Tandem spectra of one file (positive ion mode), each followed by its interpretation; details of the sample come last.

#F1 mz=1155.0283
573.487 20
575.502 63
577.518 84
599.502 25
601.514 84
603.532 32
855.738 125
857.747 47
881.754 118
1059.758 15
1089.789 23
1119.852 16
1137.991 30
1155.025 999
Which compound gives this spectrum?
The ion is C73H136NO8+. RT = 671 s

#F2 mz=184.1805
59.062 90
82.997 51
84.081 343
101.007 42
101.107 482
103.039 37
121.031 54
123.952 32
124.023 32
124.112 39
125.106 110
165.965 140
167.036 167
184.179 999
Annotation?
Best ion formula, uncertain: C10H22N3+. Another ion of the same compound would help confirm this. (p = 0.88). RT = 737 s

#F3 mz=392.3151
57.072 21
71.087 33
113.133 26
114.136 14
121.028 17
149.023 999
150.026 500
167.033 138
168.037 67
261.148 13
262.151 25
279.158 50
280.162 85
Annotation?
Best ion formula, uncertain: C24H42NO3+. The call may need more than this one scan. (p = 0.77). RT = 723 s

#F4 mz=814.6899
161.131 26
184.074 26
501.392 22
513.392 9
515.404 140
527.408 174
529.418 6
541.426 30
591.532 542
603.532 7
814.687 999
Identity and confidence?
Best ion formula, uncertain: C51H92NO6+. RT = 586 s

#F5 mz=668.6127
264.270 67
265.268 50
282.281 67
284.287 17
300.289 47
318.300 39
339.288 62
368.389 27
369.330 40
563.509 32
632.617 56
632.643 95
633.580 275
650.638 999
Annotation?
Losses from the precursor: H2O + NH3 to 633.580. The ion is C41H82NO5+. A better scan would help confirm this. RT = 519 s

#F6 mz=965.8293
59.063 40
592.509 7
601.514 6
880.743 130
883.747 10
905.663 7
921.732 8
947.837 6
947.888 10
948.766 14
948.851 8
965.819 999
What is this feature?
Best ion formula, uncertain: C61H109N2O6+. Another ion of the same compound would help confirm this. (p = 0.59). RT = 623 s

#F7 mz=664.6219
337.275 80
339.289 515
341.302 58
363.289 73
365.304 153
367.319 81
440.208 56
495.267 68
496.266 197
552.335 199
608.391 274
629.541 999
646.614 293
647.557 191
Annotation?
Losses from the precursor: H2O to 646.614. Best ion formula, uncertain: C42H82NO4+. RT = 496 s

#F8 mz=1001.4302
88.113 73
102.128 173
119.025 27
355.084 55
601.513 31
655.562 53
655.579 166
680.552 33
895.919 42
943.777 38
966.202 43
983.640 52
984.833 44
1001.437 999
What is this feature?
Fragments with one fitting formula: 102.128 C6H16N+, 88.113 C5H14N+. RT = 631 s

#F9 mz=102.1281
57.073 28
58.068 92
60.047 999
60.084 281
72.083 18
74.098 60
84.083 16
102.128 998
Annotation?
Best ion formula, uncertain: C6H16N+. Much of the strong signal is not assigned to this ion. RT = 669 s

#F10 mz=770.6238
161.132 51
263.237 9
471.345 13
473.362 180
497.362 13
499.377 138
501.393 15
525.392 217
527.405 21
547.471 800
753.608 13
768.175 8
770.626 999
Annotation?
Best ion formula, uncertain: C48H84NO6+. RT = 541 s

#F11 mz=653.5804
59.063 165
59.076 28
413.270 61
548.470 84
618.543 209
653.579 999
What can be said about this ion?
Losses from the precursor: H2O + NH3 to 618.543. Best ion formula, uncertain: C39H77N2O5+. RT = 486 s

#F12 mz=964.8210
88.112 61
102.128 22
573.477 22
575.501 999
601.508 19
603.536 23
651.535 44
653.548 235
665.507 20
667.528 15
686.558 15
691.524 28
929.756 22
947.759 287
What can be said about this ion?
Ion C62H110NO6+, likely [M+NH4]+ of C62H106O6; structure open. (p = 0.73). RT = 598 s

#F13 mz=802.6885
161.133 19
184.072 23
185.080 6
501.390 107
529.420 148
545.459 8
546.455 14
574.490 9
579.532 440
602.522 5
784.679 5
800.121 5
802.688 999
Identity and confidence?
Best ion formula, uncertain: C50H92NO6+. RT = 596 s

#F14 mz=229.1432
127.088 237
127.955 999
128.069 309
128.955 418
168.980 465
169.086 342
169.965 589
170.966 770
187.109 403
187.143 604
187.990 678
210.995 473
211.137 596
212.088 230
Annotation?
Best ion formula, uncertain: C12H21O4+. The call may need more than this one scan. RT = 735 s

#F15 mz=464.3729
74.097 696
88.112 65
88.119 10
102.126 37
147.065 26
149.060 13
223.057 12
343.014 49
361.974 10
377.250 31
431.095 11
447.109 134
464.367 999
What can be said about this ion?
Fragments with one fitting formula: 88.112 C5H14N+, 74.097 C4H12N+. Tentative formulas, best first: C28H50NO4+ (score 0.50, explains 50%). If right, neutral C28H49NO4, [M+H]+. RT = 667 s

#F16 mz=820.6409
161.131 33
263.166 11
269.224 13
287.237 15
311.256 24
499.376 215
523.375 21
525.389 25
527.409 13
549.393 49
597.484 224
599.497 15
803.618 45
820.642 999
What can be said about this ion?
Losses from the precursor: NH3 to 803.618. Best ion formula, uncertain: C52H86NO6+. (p = 0.61). RT = 540 s

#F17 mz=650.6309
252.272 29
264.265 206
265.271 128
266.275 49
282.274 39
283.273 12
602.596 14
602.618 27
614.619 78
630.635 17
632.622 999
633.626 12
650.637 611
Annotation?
Losses from the precursor: H2O to 632.622. Best ion formula, uncertain: C42H82NO3+. The selected precursor is its M+2 isotope peak. RT = 506 s

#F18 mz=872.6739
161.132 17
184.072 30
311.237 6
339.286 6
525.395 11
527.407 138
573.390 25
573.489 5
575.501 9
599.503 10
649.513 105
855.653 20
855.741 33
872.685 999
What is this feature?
Losses from the precursor: NH3 to 855.653. Fragments with one fitting formula: 161.132 C12H17+. RT = 557 s

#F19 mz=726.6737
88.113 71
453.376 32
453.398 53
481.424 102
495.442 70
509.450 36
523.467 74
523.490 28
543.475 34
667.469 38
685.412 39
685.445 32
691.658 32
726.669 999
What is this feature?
Fragments with one fitting formula: 88.113 C5H14N+. RT = 572 s

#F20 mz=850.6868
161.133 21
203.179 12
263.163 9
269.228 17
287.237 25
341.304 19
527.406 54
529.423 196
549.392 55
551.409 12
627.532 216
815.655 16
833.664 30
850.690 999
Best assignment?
Losses from the precursor: NH3 to 833.664. Best ion formula, uncertain: C54H92NO6+. RT = 577 s

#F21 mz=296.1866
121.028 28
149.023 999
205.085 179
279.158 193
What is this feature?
Tentatively Dibutyl phthalate, CCCCOC(=O)c1ccccc1C(=O)OCCCC or a related isomer (C16H22O4, [M+NH4]+). A better scan would help confirm this. (p = 0.66). RT = 556 s.
Chance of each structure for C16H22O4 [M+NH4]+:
Dibutyl phthalate, CCCCOC(=O)c1ccccc1C(=O)OCCCC, p=0.66
not listed, p=0.34

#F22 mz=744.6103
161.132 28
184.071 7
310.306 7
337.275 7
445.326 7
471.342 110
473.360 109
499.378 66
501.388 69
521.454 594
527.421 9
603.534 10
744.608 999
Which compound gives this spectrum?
Best ion formula, uncertain: C46H82NO6+. RT = 537 s

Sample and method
Source: Homo sapiens
Treatment: subcutaneous leptin
Material: serum
Clinical group: fatty liver disease (NAFLD)
Method: positive mode QTOF
Time: 12 months
Dataset: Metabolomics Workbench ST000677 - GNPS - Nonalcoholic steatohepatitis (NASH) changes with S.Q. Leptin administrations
